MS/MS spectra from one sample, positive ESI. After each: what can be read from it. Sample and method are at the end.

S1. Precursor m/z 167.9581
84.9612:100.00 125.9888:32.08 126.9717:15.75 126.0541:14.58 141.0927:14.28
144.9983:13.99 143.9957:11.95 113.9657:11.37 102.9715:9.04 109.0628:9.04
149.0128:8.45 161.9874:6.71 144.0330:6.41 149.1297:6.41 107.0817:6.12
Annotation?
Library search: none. No formula scored well. Eluted at 533 s.

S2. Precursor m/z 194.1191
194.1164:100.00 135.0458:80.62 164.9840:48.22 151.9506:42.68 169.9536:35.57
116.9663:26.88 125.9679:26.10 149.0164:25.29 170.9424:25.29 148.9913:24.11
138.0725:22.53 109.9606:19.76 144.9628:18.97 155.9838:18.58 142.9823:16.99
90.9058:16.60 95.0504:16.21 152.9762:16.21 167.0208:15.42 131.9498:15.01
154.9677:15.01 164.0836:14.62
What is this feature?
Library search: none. No formula scored well. Neutral losses: C3H9N to 135.0458. Eluted at 530 s.

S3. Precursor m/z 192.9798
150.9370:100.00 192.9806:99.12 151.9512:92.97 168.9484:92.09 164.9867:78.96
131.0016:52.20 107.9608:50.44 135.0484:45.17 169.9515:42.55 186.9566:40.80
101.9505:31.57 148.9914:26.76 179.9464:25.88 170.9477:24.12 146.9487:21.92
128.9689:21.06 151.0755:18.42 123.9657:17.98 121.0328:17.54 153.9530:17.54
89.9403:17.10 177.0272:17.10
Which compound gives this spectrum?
Likely inorganic or metal-containing ion. Confidence 0.65. Eluted at 531 s.

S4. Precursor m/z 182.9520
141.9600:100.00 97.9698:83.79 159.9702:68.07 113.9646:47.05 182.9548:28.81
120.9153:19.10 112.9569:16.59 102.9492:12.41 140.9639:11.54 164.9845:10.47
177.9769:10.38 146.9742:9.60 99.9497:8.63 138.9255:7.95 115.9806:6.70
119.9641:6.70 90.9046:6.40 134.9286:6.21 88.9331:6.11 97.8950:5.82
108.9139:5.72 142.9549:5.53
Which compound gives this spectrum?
Likely inorganic or metal-containing ion. Confidence 0.80. Eluted at 532 s.

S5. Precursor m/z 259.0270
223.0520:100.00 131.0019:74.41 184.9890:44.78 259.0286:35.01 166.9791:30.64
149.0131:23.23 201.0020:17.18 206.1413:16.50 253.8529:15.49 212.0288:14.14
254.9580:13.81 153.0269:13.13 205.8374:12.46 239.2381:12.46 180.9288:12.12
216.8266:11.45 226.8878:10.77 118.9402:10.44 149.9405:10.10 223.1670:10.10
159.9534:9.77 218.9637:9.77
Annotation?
Tentative composition C13H8ClN2O2+. Eluted at 527 s.

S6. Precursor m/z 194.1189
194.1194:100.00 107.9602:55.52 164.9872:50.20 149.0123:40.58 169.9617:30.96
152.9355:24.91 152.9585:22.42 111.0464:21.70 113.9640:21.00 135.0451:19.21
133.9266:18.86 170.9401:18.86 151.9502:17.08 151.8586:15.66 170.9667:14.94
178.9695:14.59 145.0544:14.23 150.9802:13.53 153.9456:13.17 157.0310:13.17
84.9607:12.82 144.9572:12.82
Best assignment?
Tentative composition C11H16NO2+. This scan alone may not settle the call. Some main peaks are unassigned, so the spectrum may be mixed. Eluted at 531 s.

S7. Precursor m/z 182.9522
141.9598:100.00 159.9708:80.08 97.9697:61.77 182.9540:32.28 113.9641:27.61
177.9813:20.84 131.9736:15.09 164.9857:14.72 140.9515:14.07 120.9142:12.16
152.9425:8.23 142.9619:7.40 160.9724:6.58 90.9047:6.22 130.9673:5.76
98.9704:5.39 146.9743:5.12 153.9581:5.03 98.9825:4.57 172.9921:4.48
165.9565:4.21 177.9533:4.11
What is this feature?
Likely inorganic or metal-containing ion. Confidence 0.80. Eluted at 531 s.

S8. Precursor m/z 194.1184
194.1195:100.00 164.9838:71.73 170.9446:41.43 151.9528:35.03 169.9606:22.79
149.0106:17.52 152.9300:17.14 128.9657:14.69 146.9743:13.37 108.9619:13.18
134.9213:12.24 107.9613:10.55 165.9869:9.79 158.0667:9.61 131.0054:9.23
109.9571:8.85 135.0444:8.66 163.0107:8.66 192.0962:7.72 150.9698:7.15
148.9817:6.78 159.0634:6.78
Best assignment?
Composition C11H16NO2+; not identified further. This scan alone may not settle the call. Some main peaks are unassigned, so the spectrum may be mixed. Eluted at 528 s.

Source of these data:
MS platform: maXis 4G
Run type: blank
Project: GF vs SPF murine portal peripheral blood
